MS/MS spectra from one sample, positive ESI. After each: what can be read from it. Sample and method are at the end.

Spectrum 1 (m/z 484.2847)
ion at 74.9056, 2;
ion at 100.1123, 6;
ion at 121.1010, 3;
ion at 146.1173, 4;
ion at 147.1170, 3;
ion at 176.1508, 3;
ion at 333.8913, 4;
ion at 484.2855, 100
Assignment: C27H43NNaO3S+; most likely C27H43NO3S as [M+Na]+. No structure assigned. This ion alone may not settle the call. Observed at 338 s.
Peak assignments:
- 100.1123 = C6H14N+
- 121.1010 = C9H13+
- 146.1173 = C7H16NO2+
- 147.1170 = C11H15+
- 484.2855 = C27H43NNaO3S+ precursor

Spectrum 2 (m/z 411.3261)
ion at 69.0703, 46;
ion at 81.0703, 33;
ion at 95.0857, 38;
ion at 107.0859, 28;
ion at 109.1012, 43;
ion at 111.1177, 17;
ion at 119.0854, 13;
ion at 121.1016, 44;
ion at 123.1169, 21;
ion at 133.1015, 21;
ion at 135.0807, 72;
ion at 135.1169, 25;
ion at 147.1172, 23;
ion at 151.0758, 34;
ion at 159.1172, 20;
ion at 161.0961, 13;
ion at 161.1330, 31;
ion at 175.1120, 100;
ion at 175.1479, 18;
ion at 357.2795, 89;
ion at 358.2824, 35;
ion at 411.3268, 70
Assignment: Best ion formula, uncertain: C28H43O2+. A better scan would help confirm this. Observed at 343 s.
Peak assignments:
- 69.0703 = C5H9+
- 81.0703 = C6H9+
- 95.0857 = C7H11+
- 107.0859 = C8H11+
- 109.1012 = C8H13+
- 111.1177 = C8H15+
- 119.0854 = C9H11+
- 121.1016 = C9H13+
- 123.1169 = C9H15+
- 133.1015 = C10H13+
- 135.0807 = C9H11O+
- 135.1169 = C10H15+
- 147.1172 = C11H15+
- 151.0758 = C9H11O2+
- 159.1172 = C12H15+
- 161.0961 = C11H13O+
- 161.1330 = C12H17+
- 175.1120 = C12H15O+
- 175.1479 = C13H19+
- 357.2795 = C24H37O2+ (loss of C4H6)
- 411.3268 = C28H43O2+ precursor

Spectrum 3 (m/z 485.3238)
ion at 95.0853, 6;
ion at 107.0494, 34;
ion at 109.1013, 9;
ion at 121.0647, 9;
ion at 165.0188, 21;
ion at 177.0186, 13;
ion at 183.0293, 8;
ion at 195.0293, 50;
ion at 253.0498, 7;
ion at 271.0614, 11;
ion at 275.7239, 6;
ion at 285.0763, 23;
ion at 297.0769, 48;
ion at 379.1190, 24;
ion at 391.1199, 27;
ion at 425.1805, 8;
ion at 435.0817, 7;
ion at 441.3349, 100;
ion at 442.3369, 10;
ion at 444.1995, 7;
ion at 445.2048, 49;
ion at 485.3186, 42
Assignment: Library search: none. Formula: undetermined. Mass differences fit CO2 to 441.3349. By mass alone: 109.1013 C8H13+, 107.0494 C7H7O+, 95.0853 C7H11+. Observed at 349 s.

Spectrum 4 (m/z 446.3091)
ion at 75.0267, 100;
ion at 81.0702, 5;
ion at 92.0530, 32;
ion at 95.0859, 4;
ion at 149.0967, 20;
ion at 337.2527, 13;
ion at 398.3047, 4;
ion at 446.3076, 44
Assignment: Best ion formula, uncertain: C27H44NO2S+. Observed at 350 s.
Peak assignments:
- 75.0267 = C3H7S+
- 81.0702 = C6H9+
- 92.0530 = C3H10NS+
- 95.0859 = C7H11+
- 149.0967 = C10H13O+
- 337.2527 = C24H33O+ (loss of C3H11NOS)
- 398.3047 = C26H40NO2+ (loss of CH4S)
- 446.3076 = C27H44NO2S+ precursor
Structure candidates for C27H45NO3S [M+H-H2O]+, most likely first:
- CSCCNC(=O)CCC(C)C1CCC2C3C(O)CC4CC(=O)CCC4(C)C3CCC12C (in silico) 0.13
- other 0.87

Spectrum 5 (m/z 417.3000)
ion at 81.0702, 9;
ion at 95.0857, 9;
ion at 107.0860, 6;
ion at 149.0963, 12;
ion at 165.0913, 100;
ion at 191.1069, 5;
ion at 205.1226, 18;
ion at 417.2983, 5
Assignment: C26H41O4+; most likely C26H40O4 as [M+H]+. No structure assigned. Observed at 352 s.
Peak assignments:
- 81.0702 = C6H9+
- 95.0857 = C7H11+
- 107.0860 = C8H11+
- 149.0963 = C10H13O+
- 165.0913 = C10H13O2+
- 191.1069 = C12H15O2+
- 205.1226 = C13H17O2+
- 417.2983 = C26H41O4+ precursor

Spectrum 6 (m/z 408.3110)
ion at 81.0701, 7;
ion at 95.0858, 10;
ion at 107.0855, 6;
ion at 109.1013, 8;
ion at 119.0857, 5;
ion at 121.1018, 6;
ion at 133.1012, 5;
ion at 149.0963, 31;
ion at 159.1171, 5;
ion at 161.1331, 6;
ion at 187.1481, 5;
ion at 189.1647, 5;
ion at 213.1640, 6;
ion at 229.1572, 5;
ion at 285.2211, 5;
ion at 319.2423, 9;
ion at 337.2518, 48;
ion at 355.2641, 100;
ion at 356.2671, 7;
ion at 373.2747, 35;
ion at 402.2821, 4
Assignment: Tentatively 7alpha-hydroxy-3-oxo-5beta-cholan-24-oate, CC(CCC(=O)O)C1CCC2C3C(O)CC4CC(=O)CCC4(C)C3CCC12C or a related isomer (C24H38O4, [M+NH4]+). Likely class: Steroids and steroid derivatives. Observed at 355 s.
Peak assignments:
- 81.0701 = C6H9+
- 95.0858 = C7H11+
- 107.0855 = C8H11+
- 109.1013 = C8H13+
- 119.0857 = C9H11+
- 121.1018 = C9H13+
- 133.1012 = C10H13+
- 149.0963 = C10H13O+
- 159.1171 = C12H15+
- 161.1331 = C12H17+
- 187.1481 = C14H19+
- 189.1647 = C14H21+
- 213.1640 = C16H21+ (loss of C8H21NO4)
- 319.2423 = C24H31+ (loss of H11NO4)
- 337.2518 = C24H33O+ (loss of H9NO3)
- 355.2641 = C24H35O2+ (loss of 2 H2O + NH3)
- 373.2747 = C24H37O3+ (loss of H2O + NH3)
Structure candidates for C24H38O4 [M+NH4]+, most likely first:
- 12alpha-hydroxy-3-oxo-5beta-cholan-24-oate, CC(CCC(=O)O)C1CCC2C3CCC4CC(=O)CCC4(C)C3CC(O)C12C 0.21
- 7alpha-hydroxy-3-oxo-5beta-cholan-24-oate, CC(CCC(=O)O)C1CCC2C3C(O)CC4CC(=O)CCC4(C)C3CCC12C 0.20
- 6beta-Hydroxy-3-oxo-5beta-cholan-24-oic Acid, CC(CCC(=O)O)C1CCC2C3CC(O)C4CC(=O)CCC4(C)C3CCC12C 0.05
- other 0.54

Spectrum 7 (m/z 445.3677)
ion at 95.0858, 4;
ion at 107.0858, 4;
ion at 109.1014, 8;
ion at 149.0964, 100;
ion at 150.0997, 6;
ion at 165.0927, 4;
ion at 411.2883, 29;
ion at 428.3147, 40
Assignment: Best ion formula, uncertain: C29H49O3+. Observed at 358 s.
Peak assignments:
- 95.0858 = C7H11+
- 107.0858 = C8H11+
- 109.1014 = C8H13+
- 149.0964 = C10H13O+

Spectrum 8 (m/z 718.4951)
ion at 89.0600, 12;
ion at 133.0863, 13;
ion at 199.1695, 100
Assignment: Tentatively CCCCCCCCCC(=O)OCCOCCOCCOCCOCCOCCOCCOCCOCCOCCOCCOCCO (C34H68O14, [M+NH4]+). Likely class: Fatty Acyls. Observed at 360 s.
Peak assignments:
- 89.0600 = C4H9O2+
- 133.0863 = C6H13O3+
- 199.1695 = C12H23O2+
Structure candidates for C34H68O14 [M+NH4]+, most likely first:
- CCCCCCCCCC(=O)OCCOCCOCCOCCOCCOCCOCCOCCOCCOCCOCCOCCO 0.62
- other 0.38

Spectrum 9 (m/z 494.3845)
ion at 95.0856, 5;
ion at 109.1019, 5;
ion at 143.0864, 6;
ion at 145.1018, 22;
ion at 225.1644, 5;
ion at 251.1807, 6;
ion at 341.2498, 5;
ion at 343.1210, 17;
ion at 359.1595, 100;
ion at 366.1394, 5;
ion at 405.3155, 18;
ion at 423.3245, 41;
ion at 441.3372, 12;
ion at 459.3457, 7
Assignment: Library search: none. Formula: undetermined. By mass alone: 145.1018 C11H13+, 143.0864 C11H11+. Observed at 364 s.

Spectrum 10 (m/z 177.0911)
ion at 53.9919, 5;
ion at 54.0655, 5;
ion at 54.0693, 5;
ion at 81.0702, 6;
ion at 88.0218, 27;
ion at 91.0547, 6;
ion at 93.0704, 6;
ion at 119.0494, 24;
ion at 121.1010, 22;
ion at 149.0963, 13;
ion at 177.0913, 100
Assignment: Ion formula C11H13O2+; adduct and structure open. Observed at 373 s.
Peak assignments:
- 81.0702 = C6H9+ (loss of C5H4O2)
- 91.0547 = C7H7+ (loss of C4H6O2)
- 93.0704 = C7H9+ (loss of C4H4O2)
- 119.0494 = C8H7O+ (loss of C3H6O)
- 121.1010 = C9H13+ (loss of C2O2)
- 149.0963 = C10H13O+ (loss of CO)
- 177.0913 = C11H13O2+ precursor

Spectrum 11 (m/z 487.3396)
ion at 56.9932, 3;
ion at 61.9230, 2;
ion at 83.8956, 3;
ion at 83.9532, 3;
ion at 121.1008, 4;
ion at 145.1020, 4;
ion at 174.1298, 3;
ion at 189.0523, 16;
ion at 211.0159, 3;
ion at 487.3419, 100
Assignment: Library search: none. Formula: undetermined. By mass alone: 145.1020 C11H13+, 121.1008 C9H13+. Observed at 381 s.

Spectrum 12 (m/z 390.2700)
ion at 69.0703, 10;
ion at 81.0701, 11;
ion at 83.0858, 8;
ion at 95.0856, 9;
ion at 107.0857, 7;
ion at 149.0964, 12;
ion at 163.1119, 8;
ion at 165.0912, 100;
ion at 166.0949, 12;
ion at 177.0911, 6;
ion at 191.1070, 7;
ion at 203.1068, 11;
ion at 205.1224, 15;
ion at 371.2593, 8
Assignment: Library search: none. Formula: undetermined. By mass alone: 163.1119 C11H15O+, 149.0964 C10H13O+, 107.0857 C8H11+, 95.0856 C7H11+, 83.0858 C6H11+, 81.0701 C6H9+, 69.0703 C5H9+. Observed at 385 s.

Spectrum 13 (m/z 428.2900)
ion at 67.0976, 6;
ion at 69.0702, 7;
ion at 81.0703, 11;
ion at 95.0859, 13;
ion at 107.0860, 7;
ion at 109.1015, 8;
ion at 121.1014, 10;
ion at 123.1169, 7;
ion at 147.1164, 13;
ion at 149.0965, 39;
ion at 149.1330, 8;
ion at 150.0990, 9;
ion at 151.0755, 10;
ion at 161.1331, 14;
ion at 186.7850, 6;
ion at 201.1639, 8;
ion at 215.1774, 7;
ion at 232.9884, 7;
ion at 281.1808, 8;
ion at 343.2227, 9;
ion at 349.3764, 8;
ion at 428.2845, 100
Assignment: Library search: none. Candidate ion formulas, none certain: C25H38N3O3+, score 0.18. By mass alone: 161.1331 C12H17+, 149.1330 C11H17+, 149.0965 C10H13O+, 147.1164 C11H15+, 123.1169 C9H15+, 121.1014 C9H13+, 109.1015 C8H13+, 107.0860 C8H11+, 95.0859 C7H11+, 81.0703 C6H9+, 69.0702 C5H9+. Observed at 392 s.

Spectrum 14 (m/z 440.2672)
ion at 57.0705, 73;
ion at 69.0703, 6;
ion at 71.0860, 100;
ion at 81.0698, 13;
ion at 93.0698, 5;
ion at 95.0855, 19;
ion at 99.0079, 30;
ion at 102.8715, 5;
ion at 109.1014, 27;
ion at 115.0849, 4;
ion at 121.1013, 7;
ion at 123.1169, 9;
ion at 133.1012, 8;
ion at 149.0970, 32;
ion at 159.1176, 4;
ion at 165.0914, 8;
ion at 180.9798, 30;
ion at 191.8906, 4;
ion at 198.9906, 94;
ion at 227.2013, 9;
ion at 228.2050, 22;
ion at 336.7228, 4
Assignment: Tentatively Docusate, CCCCC(CC)COC(=O)CC(C(=O)OCC(CC)CCCC)S(=O)(=O)O (C20H38O7S, [M+NH4]+). Observed at 404 s.
Peak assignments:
- 57.0705 = C4H9+
- 69.0703 = C5H9+
- 71.0860 = C5H11+
- 81.0698 = C6H9+
- 93.0698 = C7H9+
- 95.0855 = C7H11+
- 99.0079 = C4H3O3+
- 109.1014 = C8H13+
- 121.1013 = C9H13+
- 123.1169 = C9H15+
- 133.1012 = C10H13+
- 149.0970 = C10H13O+
- 159.1176 = C12H15+
- 165.0914 = C10H13O2+
- 180.9798 = C4H5O6S+
- 198.9906 = C4H7O7S+
- 227.2013 = C14H27O2+
Structure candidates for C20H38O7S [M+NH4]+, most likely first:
- Docusate, CCCCC(CC)COC(=O)CC(C(=O)OCC(CC)CCCC)S(=O)(=O)O 0.55
- 1,4-di(octan-3-yloxy)-1,4-dioxobutane-2-sulfonic acid, CCCCCC(CC)OC(=O)CC(C(=O)OC(CC)CCCCC)S(=O)(=O)O 0.12
- 1,4-di(octan-2-yloxy)-1,4-dioxobutane-2-sulfonic acid, CCCCCCC(C)OC(=O)CC(C(=O)OC(C)CCCCCC)S(=O)(=O)O 0.06
- 1,4-bis(6-methylheptoxy)-1,4-dioxobutane-2-sulfonic acid, CC(C)CCCCCOC(=O)CC(C(=O)OCCCCCC(C)C)S(=O)(=O)O 0.04
- CC(COC(=O)CC(C(=O)OCC(C)CC(C)(C)C)S(=O)(=O)O)CC(C)(C)C 0.04
- other 0.19

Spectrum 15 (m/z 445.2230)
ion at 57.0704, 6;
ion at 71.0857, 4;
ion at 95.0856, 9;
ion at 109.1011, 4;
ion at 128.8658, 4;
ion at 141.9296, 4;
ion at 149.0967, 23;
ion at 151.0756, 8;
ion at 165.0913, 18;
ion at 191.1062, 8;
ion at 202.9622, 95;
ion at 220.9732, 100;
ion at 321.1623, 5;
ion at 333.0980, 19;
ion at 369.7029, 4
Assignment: Likely Docusate, CCCCC(CC)COC(=O)CC(C(=O)OCC(CC)CCCC)S(=O)(=O)O (C20H38O7S, [M+Na]+). Likely class: Fatty Acyls. Observed at 405 s.
Peak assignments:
- 57.0704 = C4H9+ (piece *CCCC)
- 71.0857 = C5H11+
- 95.0856 = C7H11+
- 109.1011 = C8H13+
- 149.0967 = C10H13O+
- 151.0756 = C9H11O2+
- 165.0913 = C10H13O2+
- 191.1062 = C12H15O2+
- 202.9622 = C4H4NaO6S+
- 220.9732 = C4H6NaO7S+
- 333.0980 = C12H22NaO7S+ (loss of C8H16)
Structure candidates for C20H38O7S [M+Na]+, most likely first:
- Docusate, CCCCC(CC)COC(=O)CC(C(=O)OCC(CC)CCCC)S(=O)(=O)O 0.86
- other 0.14

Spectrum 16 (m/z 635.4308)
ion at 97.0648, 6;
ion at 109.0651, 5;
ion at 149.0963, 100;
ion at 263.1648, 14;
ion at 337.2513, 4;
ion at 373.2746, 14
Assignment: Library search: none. Formula: undetermined. By mass alone: 149.0963 C10H13O+, 97.0648 C6H9O+. Observed at 418 s.

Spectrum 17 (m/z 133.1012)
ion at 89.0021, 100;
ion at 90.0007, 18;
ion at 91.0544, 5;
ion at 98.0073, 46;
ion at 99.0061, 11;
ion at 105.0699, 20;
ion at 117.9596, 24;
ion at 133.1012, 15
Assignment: Ion formula C10H13+; adduct and structure open. Some main peaks are unassigned, so the spectrum may be mixed. Observed at 432 s.

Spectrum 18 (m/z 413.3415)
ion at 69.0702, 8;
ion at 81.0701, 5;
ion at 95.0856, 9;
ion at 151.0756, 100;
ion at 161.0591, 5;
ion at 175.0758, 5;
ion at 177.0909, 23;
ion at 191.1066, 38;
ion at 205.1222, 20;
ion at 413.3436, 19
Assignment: Tentatively CC(C)=CCCC(C)CCCC(C)=CCCC1(C)CCc2cc(O)c(C)c(C)c2O1 or a related isomer (C28H44O2, [M+H]+). Likely class: Prenol lipids. Observed at 438 s.
Peak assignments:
- 69.0702 = C5H9+
- 81.0701 = C6H9+
- 95.0856 = C7H11+
- 151.0756 = C9H11O2+
- 161.0591 = C10H9O2+
- 175.0758 = C11H11O2+
- 177.0909 = C11H13O2+
- 191.1066 = C12H15O2+
- 205.1222 = C13H17O2+
- 413.3436 = C28H45O2+ precursor
Structure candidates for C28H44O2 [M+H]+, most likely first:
- CC(C)=CCCC(C)CCCC(C)=CCCC1(C)CCc2cc(O)c(C)c(C)c2O1 0.38
- CC(=CCCC1(C)CCc2c(C)c(O)cc(C)c2O1)CCC=C(C)CCCC(C)C 0.19
- other 0.43

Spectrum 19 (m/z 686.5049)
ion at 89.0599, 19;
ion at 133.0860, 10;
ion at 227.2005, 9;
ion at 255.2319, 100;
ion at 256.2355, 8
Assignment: Tentatively CCCCCCCCCCCCCC(=O)OCCOCCOCCOCCOCCOCCOCCOCCOCCOCCO or a related isomer (C34H68O12, [M+NH4]+). Likely class: Fatty Acyls. Observed at 444 s.
Peak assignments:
- 89.0599 = C4H9O2+
- 133.0860 = C6H13O3+
- 227.2005 = C14H27O2+
- 255.2319 = C16H31O2+
Structure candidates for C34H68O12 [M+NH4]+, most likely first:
- CCCCCCCCCCCCCC(=O)OCCOCCOCCOCCOCCOCCOCCOCCOCCOCCO 0.62
- other 0.38

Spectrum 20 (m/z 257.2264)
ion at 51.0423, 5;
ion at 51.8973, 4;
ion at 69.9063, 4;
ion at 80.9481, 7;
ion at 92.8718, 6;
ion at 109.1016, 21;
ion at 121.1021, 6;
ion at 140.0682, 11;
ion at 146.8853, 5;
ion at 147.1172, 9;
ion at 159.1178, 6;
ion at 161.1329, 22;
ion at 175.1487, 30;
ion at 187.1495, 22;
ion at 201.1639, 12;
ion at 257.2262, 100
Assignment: Ion formula C19H29+; adduct and structure open. A better scan would help confirm this. Observed at 450 s.
Peak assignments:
- 109.1016 = C8H13+ (loss of C11H16)
- 121.1021 = C9H13+ (loss of C10H16)
- 147.1172 = C11H15+ (loss of C8H14)
- 159.1178 = C12H15+ (loss of C7H14)
- 161.1329 = C12H17+ (loss of C7H12)
- 175.1487 = C13H19+ (loss of C6H10)
- 201.1639 = C15H21+ (loss of C4H8)
- 257.2262 = C19H29+ precursor
Structure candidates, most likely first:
- CC12CCCC=C1CCC1C2CCC2(C)C(O)CCC12 as [M+H-H2O]+ 0.06
- Androstane-3,17-diol, CC12CCC3C(CCC4CC(O)CCC43C)C1CCC2O as [M+H-2H2O]+ 0.04
- other 0.90

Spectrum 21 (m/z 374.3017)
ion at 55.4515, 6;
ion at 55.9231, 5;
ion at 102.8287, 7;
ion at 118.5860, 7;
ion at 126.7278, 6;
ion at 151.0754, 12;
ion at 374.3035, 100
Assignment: Best ion formula, uncertain: C22H41NNaO2+. This ion alone may not settle the call. Observed at 451 s.

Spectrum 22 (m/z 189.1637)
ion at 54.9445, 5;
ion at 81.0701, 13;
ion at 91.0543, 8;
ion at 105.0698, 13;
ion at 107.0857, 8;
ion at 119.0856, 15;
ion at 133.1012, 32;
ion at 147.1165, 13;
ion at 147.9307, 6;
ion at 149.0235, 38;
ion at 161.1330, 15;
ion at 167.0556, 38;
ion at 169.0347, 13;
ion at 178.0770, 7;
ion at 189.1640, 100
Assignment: Ion formula C14H21+; adduct and structure open. Observed at 452 s.
Peak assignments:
- 81.0701 = C6H9+ (loss of C8H12)
- 91.0543 = C7H7+ (loss of C7H14)
- 105.0698 = C8H9+ (loss of C6H12)
- 107.0857 = C8H11+ (loss of C6H10)
- 119.0856 = C9H11+ (loss of C5H10)
- 133.1012 = C10H13+ (loss of C4H8)
- 147.1165 = C11H15+ (loss of C3H6)
- 161.1330 = C12H17+ (loss of C2H4)
- 189.1640 = C14H21+ precursor

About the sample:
Source: Rattus norvegicus
MS platform: Q Exactive
Preparation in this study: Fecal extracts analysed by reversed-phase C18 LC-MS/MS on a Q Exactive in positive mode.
Run details: setting: chronic disruption of rhythms; treatment: prebiotic diet; material: feces
Project: ONR Primary - Rat - fecal
MassIVE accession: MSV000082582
